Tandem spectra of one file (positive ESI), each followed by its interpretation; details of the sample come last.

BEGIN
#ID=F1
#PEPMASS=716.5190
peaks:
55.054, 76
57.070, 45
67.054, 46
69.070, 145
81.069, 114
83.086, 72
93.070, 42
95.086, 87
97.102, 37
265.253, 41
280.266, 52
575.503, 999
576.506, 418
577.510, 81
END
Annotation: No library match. Formula: undetermined. Low-mass fragments fit 95.086 C7H11+, 83.086 C6H11+, 81.069 C6H9+, 69.070 C5H9+, 55.054 C4H7+. Retention time: 1159 s.

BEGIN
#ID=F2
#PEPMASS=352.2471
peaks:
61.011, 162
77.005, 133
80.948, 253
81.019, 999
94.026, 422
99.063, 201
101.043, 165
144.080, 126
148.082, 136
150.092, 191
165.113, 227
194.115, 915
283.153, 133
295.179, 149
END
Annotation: Tentative composition C18H35NNaO4+. Retention time: 1148 s.
Assigned peaks: m/z 81.019 CH5O4+; m/z 94.026 C3H5NNaO+; m/z 150.092 C9H12NO+; m/z 165.113 C7H17O4+; m/z 194.115 C9H17NNaO2+
Structure candidates for C18H35NO4 [M+Na]+, most likely first: CCCCCCCCC1OOC(CCCCCCCC(N)=O)O1 (in silico): 0.14; something else: 0.86

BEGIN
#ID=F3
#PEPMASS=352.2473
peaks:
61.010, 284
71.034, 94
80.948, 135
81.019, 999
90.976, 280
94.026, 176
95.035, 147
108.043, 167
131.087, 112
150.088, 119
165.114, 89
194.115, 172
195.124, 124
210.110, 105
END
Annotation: Likely formula C18H35NO4 ([M+Na]+, ion C18H35NNaO4+). Retention time: 1147 s.
Assigned peaks: m/z 81.019 CH5O4+; m/z 94.026 C3H5NNaO+; m/z 95.035 C2H7O4+; m/z 108.043 C4H7NNaO+; m/z 194.115 C9H17NNaO2+; m/z 210.110 C9H17NNaO3+
Structure candidates for C18H35NO4 [M+Na]+, most likely first: CCCCCCCCC1OOC(CCCCCCCC(N)=O)O1 (in silico): 0.19; something else: 0.81

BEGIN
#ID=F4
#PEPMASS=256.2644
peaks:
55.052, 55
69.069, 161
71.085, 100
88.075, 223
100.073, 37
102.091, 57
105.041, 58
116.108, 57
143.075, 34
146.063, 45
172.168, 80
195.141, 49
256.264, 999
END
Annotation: Likely formula C16H33NO ([M+H]+, ion C16H34NO+). Retention time: 1147 s.
Assigned peaks: m/z 69.069 C5H9+; m/z 88.075 C4H10NO+; m/z 102.091 C5H12NO+; m/z 116.108 C6H14NO+; m/z 256.264 precursor
Structure candidates for C16H33NO [M+H]+, most likely first: Palmitamide, CCCCCCCCCCCCCCCC(N)=O: 0.29; something else: 0.71

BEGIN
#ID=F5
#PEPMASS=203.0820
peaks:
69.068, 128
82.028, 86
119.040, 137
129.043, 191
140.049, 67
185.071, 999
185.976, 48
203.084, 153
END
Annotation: Likely Vasicinone, O=c1c2ccccc2nc2n1CCC2O (C11H10N2O2, [M+H]+). Likely class: Diazanaphthalenes. This scan alone may not settle the call. Retention time: 1157 s.
Assigned peaks: m/z 140.049 C10H6N+; m/z 185.071 C11H9N2O+
Structure candidates for C11H10N2O2 [M+H]+, most likely first: Vasicinone, O=c1c2ccccc2nc2n1CCC2O: 0.81; something else: 0.19

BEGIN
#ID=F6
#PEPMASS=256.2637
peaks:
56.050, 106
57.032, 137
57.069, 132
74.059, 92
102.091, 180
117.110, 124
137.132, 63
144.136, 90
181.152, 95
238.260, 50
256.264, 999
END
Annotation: Likely formula C16H33NO ([M+H]+, ion C16H34NO+). Retention time: 1162 s.

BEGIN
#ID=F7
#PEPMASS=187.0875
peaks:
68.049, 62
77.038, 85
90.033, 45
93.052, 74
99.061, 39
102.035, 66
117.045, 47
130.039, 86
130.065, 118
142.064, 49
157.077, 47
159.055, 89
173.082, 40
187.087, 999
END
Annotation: Tentatively Deoxyvasicinone, O=c1c2ccccc2nc2n1CCC2 or a related isomer (C11H10N2O, [M+H]+). Likely class: Diazanaphthalenes. This scan alone may not settle the call. Retention time: 1148 s.
Assigned peaks: m/z 68.049 C4H6N+; m/z 77.038 C6H5+; m/z 102.035 C7H4N+; m/z 117.045 C7H5N2+; m/z 130.065 C9H8N+; m/z 142.064 C10H8N+; m/z 157.077 C10H9N2+; m/z 159.055 C9H7N2O+; m/z 187.087 precursor
Structure candidates for C11H10N2O [M+H]+, most likely first: Deoxyvasicinone, O=c1c2ccccc2nc2n1CCC2: 0.35; something else: 0.65

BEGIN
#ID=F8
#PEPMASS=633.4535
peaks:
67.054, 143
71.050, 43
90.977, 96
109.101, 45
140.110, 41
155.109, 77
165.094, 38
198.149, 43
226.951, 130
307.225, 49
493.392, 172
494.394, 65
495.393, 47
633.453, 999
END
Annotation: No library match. Formula: undetermined. Low-mass fragments fit 109.101 C8H13+, 71.050 C4H7O+. Retention time: 1150 s.

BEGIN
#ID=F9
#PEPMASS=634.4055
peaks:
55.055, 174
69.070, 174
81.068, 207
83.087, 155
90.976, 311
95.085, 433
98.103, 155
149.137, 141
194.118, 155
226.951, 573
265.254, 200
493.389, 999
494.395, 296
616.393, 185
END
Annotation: Tentative composition C32H61NO9P+. Retention time: 1148 s.
Assigned peaks: m/z 55.055 C4H7+; m/z 69.070 C5H9+; m/z 95.085 C7H11+; m/z 194.118 C11H16NO2+; m/z 265.254 C18H33O+; m/z 493.389 C30H53O5+

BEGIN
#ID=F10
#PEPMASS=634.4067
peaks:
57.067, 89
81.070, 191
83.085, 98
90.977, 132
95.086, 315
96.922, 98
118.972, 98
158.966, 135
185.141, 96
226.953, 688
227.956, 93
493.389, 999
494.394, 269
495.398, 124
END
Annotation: Tentative composition C32H61NO9P+. Likely class: Glycerophospholipids. Retention time: 1150 s.
Assigned peaks: m/z 81.070 C6H9+; m/z 83.085 C6H11+; m/z 95.086 C7H11+; m/z 493.389 C30H53O5+

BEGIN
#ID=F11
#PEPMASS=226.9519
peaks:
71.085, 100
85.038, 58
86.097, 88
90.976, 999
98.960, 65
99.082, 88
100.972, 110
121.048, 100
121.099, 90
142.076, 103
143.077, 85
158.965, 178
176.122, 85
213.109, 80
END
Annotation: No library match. Formula: undetermined. Retention time: 1155 s.

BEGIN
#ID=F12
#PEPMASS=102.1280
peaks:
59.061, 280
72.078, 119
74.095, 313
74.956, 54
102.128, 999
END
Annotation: Tentative composition C6H16N+. Retention time: 1162 s.

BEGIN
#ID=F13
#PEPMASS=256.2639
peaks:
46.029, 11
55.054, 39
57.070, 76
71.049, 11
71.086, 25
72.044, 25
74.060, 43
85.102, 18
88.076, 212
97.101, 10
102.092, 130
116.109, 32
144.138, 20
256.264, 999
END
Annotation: [M+H]+ of C16H33NO; probably Palmitamide, CCCCCCCCCCCCCCCC(N)=O or a near isomer. Likely class: Fatty Acyls. Retention time: 1149 s.
Assigned peaks: m/z 46.029 CH4NO+; m/z 55.054 C4H7+; m/z 57.070 C4H9+; m/z 71.049 C4H7O+; m/z 71.086 C5H11+; m/z 72.044 C3H6NO+; m/z 74.060 C3H8NO+; m/z 85.102 C6H13+; m/z 88.076 C4H10NO+; m/z 97.101 C7H13+; m/z 102.092 C5H12NO+; m/z 144.138 C8H18NO+; m/z 256.264 precursor
Structure candidates for C16H33NO [M+H]+, most likely first: Palmitamide, CCCCCCCCCCCCCCCC(N)=O: 0.85; something else: 0.15

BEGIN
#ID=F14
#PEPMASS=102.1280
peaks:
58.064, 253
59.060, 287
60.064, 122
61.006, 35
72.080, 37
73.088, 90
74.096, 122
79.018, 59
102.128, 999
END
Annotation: Composition C6H16N+; not identified further. This scan alone may not settle the call. Retention time: 1162 s.

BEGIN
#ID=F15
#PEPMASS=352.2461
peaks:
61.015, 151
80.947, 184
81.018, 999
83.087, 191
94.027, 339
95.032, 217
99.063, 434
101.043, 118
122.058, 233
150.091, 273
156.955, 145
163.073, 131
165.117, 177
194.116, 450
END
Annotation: Tentative composition C18H35NNaO4+. Retention time: 1143 s.
Assigned peaks: m/z 81.018 CH5O4+; m/z 94.027 C3H5NNaO+; m/z 122.058 C5H9NNaO+; m/z 150.091 C9H12NO+; m/z 163.073 C8H12NaO2+; m/z 194.116 C9H17NNaO2+

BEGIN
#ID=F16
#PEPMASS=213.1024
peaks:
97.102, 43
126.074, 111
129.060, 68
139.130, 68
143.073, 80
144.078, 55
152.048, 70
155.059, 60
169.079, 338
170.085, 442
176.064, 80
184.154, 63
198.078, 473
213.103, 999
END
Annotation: Tentatively Harmine, COc1ccc2c(c1)[nH]c1c(C)nccc12 (C13H12N2O, [M+H]+). This scan alone may not settle the call. Retention time: 1153 s.
Assigned peaks: m/z 143.073 C10H9N+•; m/z 170.085 C11H10N2+•; m/z 198.078 C12H10N2O+•; m/z 213.103 precursor
Structure candidates for C13H12N2O [M+H]+, most likely first: Harmine, COc1ccc2c(c1)[nH]c1c(C)nccc12: 0.63; 4-Methoxy-1-methyl-9h-pyrido[3,4-b]indole, COc1cnc(C)c2[nH]c3ccccc3c12: 0.11; 6-Methoxyharman, COc1ccc2[nH]c3c(C)nccc3c2c1: 0.07; something else: 0.19

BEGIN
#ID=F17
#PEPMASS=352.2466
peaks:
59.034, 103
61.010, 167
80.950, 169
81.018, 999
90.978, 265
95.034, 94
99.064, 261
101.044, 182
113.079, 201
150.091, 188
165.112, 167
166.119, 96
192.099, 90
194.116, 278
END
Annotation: Tentative composition C18H35NNaO4+. Retention time: 1161 s.
Assigned peaks: m/z 81.018 CH5O4+; m/z 95.034 C2H7O4+; m/z 150.091 C9H12NO+; m/z 165.112 C7H17O4+; m/z 192.099 C9H15NNaO2+; m/z 194.116 C9H17NNaO2+
Structure candidates for C18H35NO4 [M+Na]+, most likely first: CCCCCCCCC1OOC(CCCCCCCC(N)=O)O1 (in silico): 0.14; something else: 0.86

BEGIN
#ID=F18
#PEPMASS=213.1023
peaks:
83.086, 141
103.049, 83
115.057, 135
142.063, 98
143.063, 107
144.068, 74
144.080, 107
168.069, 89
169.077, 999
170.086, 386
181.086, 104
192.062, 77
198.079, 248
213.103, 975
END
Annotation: Likely formula C13H12N2O ([M+H]+, ion C13H13N2O+). This scan alone may not settle the call. Retention time: 1154 s.
Assigned peaks: m/z 144.080 C10H10N+; m/z 169.077 C11H9N2+; m/z 198.079 C12H10N2O+•; m/z 213.103 precursor
Structure candidates for C13H12N2O [M+H]+, most likely first: Harmine, COc1ccc2c(c1)[nH]c1c(C)nccc12: 0.31; 6-Methoxyharman, COc1ccc2[nH]c3c(C)nccc3c2c1: 0.10; something else: 0.59

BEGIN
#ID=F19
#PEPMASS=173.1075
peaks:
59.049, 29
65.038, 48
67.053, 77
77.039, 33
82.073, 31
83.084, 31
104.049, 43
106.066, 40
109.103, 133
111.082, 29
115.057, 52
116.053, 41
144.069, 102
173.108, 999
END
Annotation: Tentative composition C11H13N2+. Retention time: 1144 s.

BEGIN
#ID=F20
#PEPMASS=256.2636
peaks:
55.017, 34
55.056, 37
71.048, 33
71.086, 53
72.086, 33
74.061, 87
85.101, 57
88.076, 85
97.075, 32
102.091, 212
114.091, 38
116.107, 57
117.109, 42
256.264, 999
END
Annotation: Tentatively Palmitamide, CCCCCCCCCCCCCCCC(N)=O or a related isomer (C16H33NO, [M+H]+). Retention time: 1147 s.
Assigned peaks: m/z 55.017 C3H3O+; m/z 71.048 C4H7O+; m/z 71.086 C5H11+; m/z 74.061 C3H8NO+; m/z 85.101 C6H13+; m/z 88.076 C4H10NO+; m/z 102.091 C5H12NO+; m/z 114.091 C6H12NO+; m/z 116.107 C6H14NO+; m/z 256.264 precursor
Structure candidates for C16H33NO [M+H]+, most likely first: Palmitamide, CCCCCCCCCCCCCCCC(N)=O: 0.39; something else: 0.61

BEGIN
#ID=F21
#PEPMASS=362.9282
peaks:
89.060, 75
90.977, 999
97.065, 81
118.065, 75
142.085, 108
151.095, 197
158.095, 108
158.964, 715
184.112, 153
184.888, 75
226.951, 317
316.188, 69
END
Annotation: Likely salt cluster ion: C2H9O10SNa6+. Retention time: 1159 s.

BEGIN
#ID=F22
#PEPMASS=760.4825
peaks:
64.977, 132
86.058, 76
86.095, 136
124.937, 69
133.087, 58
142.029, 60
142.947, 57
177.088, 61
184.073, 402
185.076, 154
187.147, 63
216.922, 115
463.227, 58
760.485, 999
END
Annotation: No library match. Formula: undetermined. Low-mass fragments fit 133.087 C6H13O3+. Retention time: 1147 s.

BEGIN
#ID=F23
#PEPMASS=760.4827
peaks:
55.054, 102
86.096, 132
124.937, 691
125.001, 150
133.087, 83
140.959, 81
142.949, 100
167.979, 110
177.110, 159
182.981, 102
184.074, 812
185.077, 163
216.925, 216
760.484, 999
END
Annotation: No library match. Formula: undetermined. Low-mass fragments fit 86.096 C5H12N+. Retention time: 1146 s.

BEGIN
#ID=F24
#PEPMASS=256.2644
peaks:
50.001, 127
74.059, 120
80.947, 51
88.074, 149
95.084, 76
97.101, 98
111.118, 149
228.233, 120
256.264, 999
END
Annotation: Tentative composition C16H34NO+. This scan alone may not settle the call. Retention time: 1146 s.
Assigned peaks: m/z 74.059 C3H8NO+; m/z 97.101 C7H13+; m/z 111.118 C8H15+; m/z 228.233 C14H30NO+; m/z 256.264 precursor

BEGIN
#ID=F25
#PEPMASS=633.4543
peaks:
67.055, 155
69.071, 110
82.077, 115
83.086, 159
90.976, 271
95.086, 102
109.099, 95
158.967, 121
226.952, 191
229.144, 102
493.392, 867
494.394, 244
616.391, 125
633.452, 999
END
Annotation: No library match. Formula: undetermined. Low-mass fragments fit 95.086 C7H11+, 67.055 C5H7+. Retention time: 1149 s.

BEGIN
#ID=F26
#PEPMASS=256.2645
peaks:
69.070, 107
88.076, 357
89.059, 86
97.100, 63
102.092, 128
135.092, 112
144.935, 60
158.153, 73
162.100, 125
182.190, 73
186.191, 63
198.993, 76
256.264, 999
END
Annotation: Likely formula C16H33NO ([M+H]+, ion C16H34NO+). Retention time: 1162 s.
Assigned peaks: m/z 69.070 C5H9+; m/z 88.076 C4H10NO+; m/z 102.092 C5H12NO+; m/z 182.190 C12H24N+; m/z 256.264 precursor

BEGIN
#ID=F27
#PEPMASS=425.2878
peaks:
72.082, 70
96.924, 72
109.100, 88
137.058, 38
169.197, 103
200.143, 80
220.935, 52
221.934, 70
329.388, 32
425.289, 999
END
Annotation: Tentative composition C22H42NaO6+. Retention time: 1147 s.

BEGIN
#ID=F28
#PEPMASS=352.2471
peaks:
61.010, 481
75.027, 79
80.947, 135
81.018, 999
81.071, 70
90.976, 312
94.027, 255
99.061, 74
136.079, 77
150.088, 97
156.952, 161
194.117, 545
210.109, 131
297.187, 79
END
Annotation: Tentative composition C18H35NNaO4+. This scan alone may not settle the call. Retention time: 1160 s.

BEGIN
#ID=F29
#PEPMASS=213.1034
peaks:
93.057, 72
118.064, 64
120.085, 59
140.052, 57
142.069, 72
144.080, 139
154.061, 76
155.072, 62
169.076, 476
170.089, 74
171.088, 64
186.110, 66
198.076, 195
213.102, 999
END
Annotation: Tentative composition C13H13N2O+. This scan alone may not settle the call. Retention time: 1158 s.

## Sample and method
Source: Pseudomonas aeruginosa
Instrument: timsTOF Pro
Material: bacterial cell pellet
Time: grown to OD600 about 2
Method: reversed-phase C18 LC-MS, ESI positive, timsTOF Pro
Strain: isolate ESP027
Extract: methanol
Medium: LB medium
Title: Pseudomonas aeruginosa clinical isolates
